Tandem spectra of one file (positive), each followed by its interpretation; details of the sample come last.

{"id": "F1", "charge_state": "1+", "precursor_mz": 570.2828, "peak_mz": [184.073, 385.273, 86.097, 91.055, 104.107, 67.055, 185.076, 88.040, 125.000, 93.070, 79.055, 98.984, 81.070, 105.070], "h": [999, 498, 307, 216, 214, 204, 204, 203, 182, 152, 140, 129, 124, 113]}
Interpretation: A weak lead: LPS 22:6, C28H44NO9P, [M+H]+. This scan alone may not settle the call. Estimated probability 0.58. RT = 257 s CE 35.
Annotated peaks: m/z 184.073 C5H15NO4P+; m/z 125.000 C2H6O4P+; m/z 105.070 C8H9+; m/z 104.107 C5H14NO+; m/z 98.984 H4O4P+; m/z 93.070 C7H9+; m/z 91.055 C7H7+; m/z 88.040 C3H6NO2+; m/z 86.097 C5H12N+; m/z 81.070 C6H9+; m/z 79.055 C6H7+; m/z 67.055 C5H7+

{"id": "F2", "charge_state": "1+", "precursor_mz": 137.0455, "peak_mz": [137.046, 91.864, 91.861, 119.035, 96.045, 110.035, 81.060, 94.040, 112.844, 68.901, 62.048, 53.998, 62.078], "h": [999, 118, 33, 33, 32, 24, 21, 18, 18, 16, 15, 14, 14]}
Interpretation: Tentative composition C5H5N4O+. This scan alone may not settle the call. RT = 258 s CE 35.

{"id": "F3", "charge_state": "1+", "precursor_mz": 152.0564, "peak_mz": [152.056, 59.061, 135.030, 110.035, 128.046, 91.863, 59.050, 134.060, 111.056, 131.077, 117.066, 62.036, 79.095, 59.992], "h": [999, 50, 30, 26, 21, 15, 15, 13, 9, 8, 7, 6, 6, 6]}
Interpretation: Ion formula C5H6N5O+; adduct and structure open. RT = 259 s CE 35.

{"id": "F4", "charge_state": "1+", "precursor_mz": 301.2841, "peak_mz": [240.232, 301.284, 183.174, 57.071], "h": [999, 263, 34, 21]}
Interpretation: Ion formula C17H37N2O2+; adduct and structure open. RT = 259 s CE 35.

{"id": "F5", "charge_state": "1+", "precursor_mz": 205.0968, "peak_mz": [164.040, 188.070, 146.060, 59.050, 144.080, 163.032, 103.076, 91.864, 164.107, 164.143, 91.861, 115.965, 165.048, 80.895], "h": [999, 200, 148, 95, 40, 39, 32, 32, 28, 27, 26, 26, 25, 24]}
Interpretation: Tentative composition C11H13N2O2+. The call may need more than this one scan. Some main peaks are unassigned, so the spectrum may be mixed. RT = 259 s CE 35.

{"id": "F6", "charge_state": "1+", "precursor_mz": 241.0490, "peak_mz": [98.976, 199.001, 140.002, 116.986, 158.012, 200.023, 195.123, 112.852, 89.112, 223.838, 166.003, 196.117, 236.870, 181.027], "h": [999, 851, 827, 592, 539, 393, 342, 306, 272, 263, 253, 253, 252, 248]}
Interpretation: Likely calcium adduct ion: CaC8H13N2O4+. This scan alone may not settle the call. Estimated probability 0.86. RT = 259 s CE 35.

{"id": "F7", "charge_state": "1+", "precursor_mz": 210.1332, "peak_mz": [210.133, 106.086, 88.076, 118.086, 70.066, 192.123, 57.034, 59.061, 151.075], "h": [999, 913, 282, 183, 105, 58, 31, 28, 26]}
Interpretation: Likely bis-tris, OCCN(CCO)C(CO)(CO)CO (C8H19NO5, [M+H]+). Likely class: Organonitrogen compounds. Estimated probability 0.87. RT = 260 s CE 35.
Ranked candidates for C8H19NO5 [M+H]+: bis-tris, OCCN(CCO)C(CO)(CO)CO (0.87); not listed (0.13)
Annotated peaks: m/z 210.133 C8H20NO5+ precursor; m/z 192.123 C8H18NO4+; m/z 118.086 C5H12NO2+; m/z 106.086 C4H12NO2+ (*N(CCO)CCO); m/z 88.076 C4H10NO+; m/z 70.066 C4H8N+

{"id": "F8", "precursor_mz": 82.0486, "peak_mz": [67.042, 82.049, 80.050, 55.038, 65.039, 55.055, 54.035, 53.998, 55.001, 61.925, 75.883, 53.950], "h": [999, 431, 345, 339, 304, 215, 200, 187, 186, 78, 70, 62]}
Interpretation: Precursor loses HCN to 55.038. The spectrum may be mixed. RT = 260 s CE 35.

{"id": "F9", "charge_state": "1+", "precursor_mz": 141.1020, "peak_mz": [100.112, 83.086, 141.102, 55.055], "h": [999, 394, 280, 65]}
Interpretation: Tentative composition C7H13N2O+. Some main peaks are unassigned, so the spectrum may be mixed. RT = 263 s CE 35.

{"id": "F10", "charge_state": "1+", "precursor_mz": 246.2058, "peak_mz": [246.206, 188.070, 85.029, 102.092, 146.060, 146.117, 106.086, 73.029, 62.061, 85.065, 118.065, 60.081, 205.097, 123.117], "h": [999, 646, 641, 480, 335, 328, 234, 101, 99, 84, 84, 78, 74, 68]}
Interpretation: Ion formula C13H28NO3+; adduct and structure open. This scan alone may not settle the call. Estimated probability 0.96. RT = 264 s CE 35.
Ranked candidates: CC1(C)CC(O)CC(C)(C)N1CCOCCO as [M+H]+ (in silico) (0.12); CC1(C)CC(O)CC(C)(C)[N+]1(CCO)CCO as [M]+ (0.04); CC1(C)CC(OCCO)CC(C)(C)N1CCO as [M+H]+ (0.03); not listed (0.81)
Annotated peaks: m/z 246.206 C13H28NO3+ precursor; m/z 146.117 C7H16NO2+; m/z 123.117 C9H15+; m/z 106.086 C4H12NO2+; m/z 102.092 C5H12NO+; m/z 85.065 C5H9O+; m/z 85.029 C4H5O2+; m/z 73.029 C3H5O2+; m/z 62.061 C2H8NO+; m/z 60.081 C3H10N+

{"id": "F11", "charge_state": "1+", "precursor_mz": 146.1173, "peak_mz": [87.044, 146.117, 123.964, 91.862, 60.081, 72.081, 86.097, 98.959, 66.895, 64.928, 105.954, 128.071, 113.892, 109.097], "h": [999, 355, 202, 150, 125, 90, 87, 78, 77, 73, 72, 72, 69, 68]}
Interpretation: Tentative composition C7H16NO2+. The call may need more than this one scan. Estimated probability 0.84. RT = 266 s CE 35.
Ranked candidates for C7H16NO2 [M]+: Acetylcholine, CC(=O)OCC[N+](C)(C)C (0.51); Deoxycarnitine, C[N+](C)(C)CCCC(=O)O (0.04); not listed (0.45)
Annotated peaks: m/z 146.117 C7H16NO2+ precursor; m/z 87.044 C4H7O2+; m/z 86.097 C5H12N+; m/z 72.081 C4H10N+; m/z 60.081 C3H10N+

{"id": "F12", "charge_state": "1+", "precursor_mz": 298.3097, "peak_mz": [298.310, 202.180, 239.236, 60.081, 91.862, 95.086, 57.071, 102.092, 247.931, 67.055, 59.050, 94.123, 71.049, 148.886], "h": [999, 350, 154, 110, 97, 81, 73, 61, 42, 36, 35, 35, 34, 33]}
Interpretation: Ion formula C19H40NO+; adduct and structure open. RT = 267 s CE 35.

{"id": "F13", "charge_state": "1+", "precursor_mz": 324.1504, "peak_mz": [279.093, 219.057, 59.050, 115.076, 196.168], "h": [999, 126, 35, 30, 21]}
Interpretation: Tentative composition C20H23NOP+. RT = 267 s CE 35.

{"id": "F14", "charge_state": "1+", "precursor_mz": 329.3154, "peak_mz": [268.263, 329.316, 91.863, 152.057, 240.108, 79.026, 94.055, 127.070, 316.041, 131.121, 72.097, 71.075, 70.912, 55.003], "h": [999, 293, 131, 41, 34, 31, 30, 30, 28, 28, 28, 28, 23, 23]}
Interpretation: Tentative composition C19H41N2O2+. RT = 268 s CE 35.

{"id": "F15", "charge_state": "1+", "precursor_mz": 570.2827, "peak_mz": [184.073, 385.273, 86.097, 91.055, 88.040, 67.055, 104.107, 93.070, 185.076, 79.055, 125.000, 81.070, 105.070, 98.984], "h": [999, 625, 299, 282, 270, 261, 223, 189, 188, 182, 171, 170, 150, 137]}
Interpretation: A weak lead: LPS 22:6, C28H44NO9P, [M+H]+. This scan alone may not settle the call. Estimated probability 0.58. RT = 269 s CE 35.
Annotated peaks: m/z 184.073 C5H15NO4P+; m/z 125.000 C2H6O4P+; m/z 105.070 C8H9+; m/z 104.107 C5H14NO+; m/z 98.984 H4O4P+; m/z 93.070 C7H9+; m/z 91.055 C7H7+; m/z 88.040 C3H6NO2+; m/z 86.097 C5H12N+; m/z 81.070 C6H9+; m/z 79.055 C6H7+; m/z 67.055 C5H7+

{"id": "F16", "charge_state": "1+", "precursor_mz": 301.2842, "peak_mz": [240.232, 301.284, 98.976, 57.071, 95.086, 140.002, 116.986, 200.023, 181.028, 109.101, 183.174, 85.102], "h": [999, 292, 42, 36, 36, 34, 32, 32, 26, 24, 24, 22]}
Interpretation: Ion formula C17H37N2O2+; adduct and structure open. RT = 270 s CE 35.

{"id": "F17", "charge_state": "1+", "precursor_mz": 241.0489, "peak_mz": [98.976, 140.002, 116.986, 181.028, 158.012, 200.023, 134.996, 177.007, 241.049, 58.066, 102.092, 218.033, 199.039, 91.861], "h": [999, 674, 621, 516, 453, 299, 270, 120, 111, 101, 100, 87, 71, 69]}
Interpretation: Likely calcium adduct ion: CaC8H13N2O4+. Estimated probability 0.88. RT = 270 s CE 35.

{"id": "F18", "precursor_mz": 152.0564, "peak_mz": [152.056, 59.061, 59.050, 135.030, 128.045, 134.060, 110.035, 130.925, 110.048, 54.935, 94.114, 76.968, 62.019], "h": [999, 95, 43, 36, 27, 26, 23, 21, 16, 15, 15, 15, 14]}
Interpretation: Ion formula C5H6N5O+; adduct and structure open. This scan alone may not settle the call. RT = 271 s CE 35.

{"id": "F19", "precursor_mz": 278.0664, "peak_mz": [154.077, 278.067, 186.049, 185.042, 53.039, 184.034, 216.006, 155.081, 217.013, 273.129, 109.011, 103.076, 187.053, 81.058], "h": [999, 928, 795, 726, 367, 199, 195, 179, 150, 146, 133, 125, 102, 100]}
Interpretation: No annotation. RT = 272 s CE 35.

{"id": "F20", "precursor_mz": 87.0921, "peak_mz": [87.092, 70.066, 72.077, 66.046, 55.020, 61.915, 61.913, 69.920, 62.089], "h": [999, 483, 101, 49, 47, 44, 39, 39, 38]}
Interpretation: Precursor loses NH3 to 70.066. By mass alone: 70.066 C4H8N+. Commonly read as 70.066 (proline immonium), though other structures fit. RT = 272 s CE 35.

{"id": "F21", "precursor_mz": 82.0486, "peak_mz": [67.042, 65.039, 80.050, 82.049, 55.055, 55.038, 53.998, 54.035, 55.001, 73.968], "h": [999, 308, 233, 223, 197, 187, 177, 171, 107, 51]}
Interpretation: Unknown. The spectrum may be mixed. RT = 273 s CE 35.

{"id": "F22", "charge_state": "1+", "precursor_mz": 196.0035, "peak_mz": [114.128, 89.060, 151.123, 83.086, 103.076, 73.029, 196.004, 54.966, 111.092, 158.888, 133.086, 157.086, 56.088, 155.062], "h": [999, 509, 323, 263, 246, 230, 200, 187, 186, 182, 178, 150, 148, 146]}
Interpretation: Reads as inorganic or metal-containing ion. This scan alone may not settle the call. Estimated probability 0.78. RT = 274 s CE 35.

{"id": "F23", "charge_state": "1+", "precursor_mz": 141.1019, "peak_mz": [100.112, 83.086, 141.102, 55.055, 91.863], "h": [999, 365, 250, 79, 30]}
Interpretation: Tentative composition C7H13N2O+. Some main peaks are unassigned, so the spectrum may be mixed. RT = 275 s CE 35.

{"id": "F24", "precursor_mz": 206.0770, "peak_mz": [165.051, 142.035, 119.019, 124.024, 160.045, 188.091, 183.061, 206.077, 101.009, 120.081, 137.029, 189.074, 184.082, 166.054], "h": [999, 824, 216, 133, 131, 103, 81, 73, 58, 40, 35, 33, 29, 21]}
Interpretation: Likely magnesium adduct ion: MgC8H12N3O2+. Estimated probability 0.76. RT = 276 s CE 35.

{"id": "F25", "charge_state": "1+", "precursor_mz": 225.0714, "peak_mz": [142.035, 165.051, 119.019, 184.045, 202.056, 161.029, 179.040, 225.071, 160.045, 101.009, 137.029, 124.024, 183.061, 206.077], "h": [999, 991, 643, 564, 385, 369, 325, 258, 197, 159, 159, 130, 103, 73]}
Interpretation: Precursor loses C2H2O to 183.061, C2H4O2 to 165.051. RT = 276 s CE 35.

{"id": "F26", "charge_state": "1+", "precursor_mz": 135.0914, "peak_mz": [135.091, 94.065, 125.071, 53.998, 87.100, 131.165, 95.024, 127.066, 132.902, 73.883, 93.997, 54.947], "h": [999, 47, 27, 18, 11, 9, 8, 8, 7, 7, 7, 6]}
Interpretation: By mass alone: 94.065 C6H8N+. RT = 277 s CE 35.

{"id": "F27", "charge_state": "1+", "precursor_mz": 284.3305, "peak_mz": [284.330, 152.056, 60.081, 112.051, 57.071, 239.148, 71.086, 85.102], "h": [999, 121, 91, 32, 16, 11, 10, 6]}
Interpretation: Tentatively cetrimonium, CCCCCCCCCCCCCCCC[N+](C)(C)C or a related isomer (C19H42N, [M]+). RT = 277 s CE 35.

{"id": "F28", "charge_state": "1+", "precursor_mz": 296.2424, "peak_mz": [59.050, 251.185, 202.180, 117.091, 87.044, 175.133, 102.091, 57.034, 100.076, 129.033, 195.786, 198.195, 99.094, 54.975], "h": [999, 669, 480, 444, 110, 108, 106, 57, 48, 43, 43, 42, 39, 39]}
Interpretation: Tentative composition C14H34NO5+. Estimated probability 0.71. RT = 278 s CE 35.
Annotated peaks: m/z 202.180 C11H24NO2+; m/z 117.091 C6H13O2+; m/z 87.044 C4H7O2+; m/z 59.050 C3H7O+; m/z 57.034 C3H5O+

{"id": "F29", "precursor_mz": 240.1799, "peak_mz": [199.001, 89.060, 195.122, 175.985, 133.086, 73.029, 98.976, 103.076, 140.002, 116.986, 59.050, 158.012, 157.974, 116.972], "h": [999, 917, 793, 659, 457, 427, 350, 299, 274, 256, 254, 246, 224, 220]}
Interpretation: C10H26NO5+; most likely C10H22O5 as [M+NH4]+. No structure assigned. Some main peaks are unassigned, so the spectrum may be mixed. RT = 279 s CE 35.

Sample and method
Instrument: Thermo Q Exactive Orbitrap
This injection: run type: pooled QC; chromatography: HILIC; Thermo Accucore Amide HILIC (150 x 2.1mm, 2.6um); material: Eye tissue
Data set: Metabolomic analysis of Axon Regeneration in Xenopus laevis Retina
Accession: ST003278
